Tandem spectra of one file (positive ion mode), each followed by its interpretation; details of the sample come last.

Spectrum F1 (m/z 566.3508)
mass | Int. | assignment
486.394 | 100 | C31H52NO3+ (SO3 lost)
89.060 | 27 | 
468.384 | 24 | C31H50NO2+ (H2O4S lost)
487.397 | 13 | 
133.086 | 11 | 
95.085 | 7 | C7H11+
87.044 | 6 | C4H7O2+
236.037 | 6 | C11H10NO3S+
81.070 | 5 | C6H9+
164.920 | 5 | 
194.118 | 4 | C11H16NO2+
67.055 | 4 | C5H7+
73.029 | 4 | 
109.101 | 4 | 
69.070 | 3 | 
105.069 | 3 | 
135.117 | 3 | 
136.076 | 3 | 
Result: Best ion formula, uncertain: C31H52NO6S+. Observed at 5.0 min.

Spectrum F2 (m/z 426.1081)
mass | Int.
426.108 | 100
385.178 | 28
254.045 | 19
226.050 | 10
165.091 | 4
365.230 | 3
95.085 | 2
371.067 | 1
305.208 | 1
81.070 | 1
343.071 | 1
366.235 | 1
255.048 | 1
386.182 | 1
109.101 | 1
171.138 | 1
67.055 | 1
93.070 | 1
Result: By mass alone: 95.085 C7H11+, 81.070 C6H9+. Observed at 6.0 min.

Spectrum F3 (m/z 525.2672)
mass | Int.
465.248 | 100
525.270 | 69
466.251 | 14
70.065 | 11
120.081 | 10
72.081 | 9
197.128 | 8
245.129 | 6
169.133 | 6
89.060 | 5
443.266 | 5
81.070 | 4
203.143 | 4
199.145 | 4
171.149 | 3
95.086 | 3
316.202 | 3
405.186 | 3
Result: Mass differences fit C2H4O2 to 465.248. By mass alone: 169.133 C9H17N2O+, 120.081 C8H10N+, 72.081 C4H10N+, 70.065 C4H8N+. Observed at 5.1 min.

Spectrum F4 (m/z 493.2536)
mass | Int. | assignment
195.003 | 100 | C3H9NaO6P+
493.253 | 59 | C21H43NaO9P+ (precursor)
299.257 | 57 | C18H35O3+ (C3H8NaO6P lost)
176.992 | 50 | C3H7NaO5P+
175.148 | 36 | C13H19+
95.085 | 16 | C7H11+
119.085 | 15 | C9H11+
133.101 | 14 | 
81.070 | 14 | C6H9+
401.207 | 12 | 
57.070 | 12 | C4H9+
147.117 | 11 | C11H15+
71.086 | 10 | C5H11+
105.070 | 10 | C8H9+
109.101 | 9 | C8H13+
176.151 | 8 | 
269.039 | 7 | C6H15NaO8P+
93.070 | 7 | C7H9+
Result: Likely the lipid LPG 15:0 (C21H43O9P, [M+Na]+). Observed at 5.5 min.

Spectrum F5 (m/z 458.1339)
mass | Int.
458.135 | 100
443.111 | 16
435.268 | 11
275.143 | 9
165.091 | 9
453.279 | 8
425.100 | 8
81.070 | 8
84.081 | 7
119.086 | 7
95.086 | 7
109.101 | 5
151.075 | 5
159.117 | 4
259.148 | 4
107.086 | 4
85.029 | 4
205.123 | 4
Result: By mass alone: 159.117 C12H15+, 119.086 C9H11+, 109.101 C8H13+, 107.086 C8H11+, 95.086 C7H11+, 85.029 C4H5O2+, 84.081 C5H10N+, 81.070 C6H9+. Often a marker: 84.081 (lysine or pipecolate immonium); isomers are possible. Observed at 6.0 min.

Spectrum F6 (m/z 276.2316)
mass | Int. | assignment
133.101 | 100 | 
163.148 | 87 | C12H19+ (C6H11NO lost)
276.231 | 82 | C18H30NO+ (precursor)
259.172 | 81 | 
159.117 | 80 | C12H15+ (C6H15NO lost)
259.205 | 77 | C18H27O+ (NH3 lost)
81.070 | 62 | C6H9+ (C12H21NO lost)
121.101 | 56 | C9H13+ (C9H17NO lost)
173.132 | 51 | C13H17+ (C5H13NO lost)
181.159 | 48 | C12H21O+ (C6H9N lost)
149.133 | 46 | C11H17+ (C7H13NO lost)
135.117 | 46 | C10H15+ (C8H15NO lost)
95.086 | 45 | C7H11+ (C11H19NO lost)
93.070 | 43 | C7H9+ (C11H21NO lost)
241.195 | 40 | C18H25+ (H2O + NH3 lost)
85.028 | 39 | 
147.117 | 37 | C11H15+ (C7H15NO lost)
107.086 | 35 | C8H11+ (C10H19NO lost)
Result: Best ion formula, uncertain: C18H30NO+. This ion alone may not settle the call. Observed at 5.4 min.

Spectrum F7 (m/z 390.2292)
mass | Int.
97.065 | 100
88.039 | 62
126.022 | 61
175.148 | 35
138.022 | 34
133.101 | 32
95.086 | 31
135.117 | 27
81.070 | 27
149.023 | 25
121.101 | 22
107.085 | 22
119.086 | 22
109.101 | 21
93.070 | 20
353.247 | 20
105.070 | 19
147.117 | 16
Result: By mass alone: 147.117 C11H15+, 135.117 C10H15+, 121.101 C9H13+, 119.086 C9H11+, 109.101 C8H13+, 107.085 C8H11+, 105.070 C8H9+, 97.065 C6H9O+, 95.086 C7H11+, 93.070 C7H9+, 88.039 C3H6NO2+, 81.070 C6H9+. Tentative formulas, best first: C19H36NO5S+ (score 0.31, explains 92%). Observed at 5.1 min.

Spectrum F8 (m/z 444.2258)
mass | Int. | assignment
143.034 | 100 | C6H7O4+
225.006 | 85 | C6H9O7S+
145.049 | 82 | C6H9O4+
291.076 | 59 | C8H19O9S+ (C10H19N lost)
70.065 | 49 | 
72.081 | 39 | 
107.070 | 38 | C4H11O3+
89.060 | 34 | C4H9O2+
120.081 | 34 | 
388.093 | 30 | 
165.091 | 25 | C10H13O2+
197.128 | 25 | 
169.134 | 20 | 
245.128 | 20 | 
199.144 | 15 | 
57.070 | 14 | C4H9+
171.149 | 13 | 
85.101 | 12 | C6H13+
Result: Composition C18H38NO9S+; not identified further. A better scan would help confirm this. Observed at 5.1 min.

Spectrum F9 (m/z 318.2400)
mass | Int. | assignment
318.240 | 100 | C18H33NNaO2+ (precursor)
181.159 | 19 | C12H21O+ (C6H12NNaO lost)
212.237 | 7 | C14H30N+ (C4H3NaO2 lost)
97.101 | 6 | C7H13+
83.086 | 6 | C6H11+
206.115 | 5 | C10H17NNaO2+ (C8H16 lost)
95.086 | 5 | C7H11+
86.060 | 4 | C4H8NO+
120.048 | 4 | 
81.070 | 4 | C6H9+
69.070 | 4 | C5H9+
256.264 | 3 | 
109.101 | 3 | C8H13+
60.045 | 2 | C2H6NO+
55.055 | 2 | C4H7+
55.018 | 2 | C3H3O+
107.085 | 2 | C8H11+
67.055 | 2 | C5H7+
Result: Best ion formula, uncertain: C18H33NNaO2+. This ion alone may not settle the call. Observed at 5.7 min.

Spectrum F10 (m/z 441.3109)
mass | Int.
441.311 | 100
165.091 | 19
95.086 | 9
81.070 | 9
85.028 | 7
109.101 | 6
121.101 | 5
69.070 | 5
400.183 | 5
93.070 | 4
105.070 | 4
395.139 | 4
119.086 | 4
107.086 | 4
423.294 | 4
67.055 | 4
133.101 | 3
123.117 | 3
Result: By mass alone: 123.117 C9H15+, 121.101 C9H13+, 119.086 C9H11+, 109.101 C8H13+, 107.086 C8H11+, 105.070 C8H9+, 95.086 C7H11+, 93.070 C7H9+, 85.028 C4H5O2+, 81.070 C6H9+, 69.070 C5H9+, 67.055 C5H7+. Tentative formulas, best first: C27H41N2O3+ (score 0.49, explains 87%); C25H46O4P+ (score 0.10, explains 87%). Observed at 5.3 min.

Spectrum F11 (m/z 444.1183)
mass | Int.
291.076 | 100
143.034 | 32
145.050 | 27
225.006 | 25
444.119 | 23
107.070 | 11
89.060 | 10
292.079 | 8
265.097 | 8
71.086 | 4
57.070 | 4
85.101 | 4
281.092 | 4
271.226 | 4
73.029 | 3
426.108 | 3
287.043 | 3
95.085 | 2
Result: Tentative formulas, best first: C24H18N3O6+ (score 0.61, explains 92%); C15H28NO10P2+ (score 0.19, explains 97%). Top candidate: [M+H]+ of C24H17N3O6. Assuming C24H18N3O6+: fragment formulas: 291.076 C17H11N2O3+, 265.097 C16H13N2O2+, 145.050 C6H9O4+, 143.034 C6H7O4+. Observed at 5.0 min.

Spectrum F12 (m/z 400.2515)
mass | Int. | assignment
95.086 | 100 | C7H11+
81.070 | 90 | C6H9+
67.055 | 60 | C5H7+
109.101 | 51 | C8H13+
121.101 | 41 | C9H13+
337.219 | 39 | C20H33O2S+ (CH5NO2 lost)
93.070 | 38 | C7H9+
69.070 | 35 | C5H9+
107.086 | 35 | C8H11+
135.117 | 29 | C10H15+
123.117 | 27 | C9H15+
83.086 | 21 | C6H11+
119.086 | 20 | C9H11+
79.054 | 19 | C6H7+
400.252 | 19 | C21H38NO4S+ (precursor)
133.101 | 18 | 
97.101 | 17 | C7H13+
131.086 | 17 | C10H11+
Result: C21H38NO4S+; most likely C21H37NO4S as [M+H]+. No structure assigned. Observed at 6.0 min.

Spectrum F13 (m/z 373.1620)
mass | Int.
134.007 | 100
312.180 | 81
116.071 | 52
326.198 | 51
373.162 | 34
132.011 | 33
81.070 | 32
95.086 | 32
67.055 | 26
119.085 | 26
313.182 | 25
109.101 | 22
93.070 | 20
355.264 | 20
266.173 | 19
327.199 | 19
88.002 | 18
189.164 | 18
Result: Best ion formula, uncertain: C19H26NaO6+. Observed at 5.0 min.

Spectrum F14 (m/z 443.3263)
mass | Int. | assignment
165.091 | 100 | C10H13O2+
443.330 | 37 | C27H43N2O3+ (precursor)
425.315 | 36 | C27H41N2O2+ (H2O lost)
95.086 | 28 | C7H11+
81.070 | 21 | C6H9+
109.101 | 19 | C8H13+
97.101 | 14 | C7H13+
83.086 | 13 | C6H11+
69.070 | 13 | C5H9+
67.055 | 10 | C5H7+
123.117 | 10 | C9H15+
73.029 | 8 | C3H5O2+
85.028 | 8 | C4H5O2+
121.101 | 8 | C9H13+
166.095 | 8 | 
151.076 | 8 | C9H11O2+
147.117 | 8 | C11H15+
105.070 | 7 | C8H9+
Result: Best ion formula, uncertain: C27H43N2O3+. A better scan would help confirm this. Observed at 5.5 min.

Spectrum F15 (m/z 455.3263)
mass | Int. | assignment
455.325 | 100 | C28H43N2O3+ (precursor)
367.183 | 17 | 
85.028 | 14 | C4H5O2+
81.070 | 13 | C6H9+
95.085 | 12 | C7H11+
56.965 | 10 | 
89.060 | 9 | 
93.070 | 8 | C7H9+
107.085 | 8 | C8H11+
109.101 | 8 | C8H13+
135.117 | 7 | C10H15+
405.160 | 7 | 
391.190 | 7 | 
409.154 | 6 | 
278.081 | 6 | 
67.055 | 6 | C5H7+
368.186 | 6 | 
121.101 | 5 | C9H13+
Result: Best ion formula, uncertain: C28H43N2O3+. A better scan would help confirm this. Observed at 5.3 min.

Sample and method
Source: Homo sapiens
Mass spectrometer: Q Exactive
Study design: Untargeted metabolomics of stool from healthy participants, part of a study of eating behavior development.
Method: C18 RP-UHPLC, Q Exactive, positive mode
Extract: ethanol-water (9:1)
Clinical group: healthy
Material: stool
Data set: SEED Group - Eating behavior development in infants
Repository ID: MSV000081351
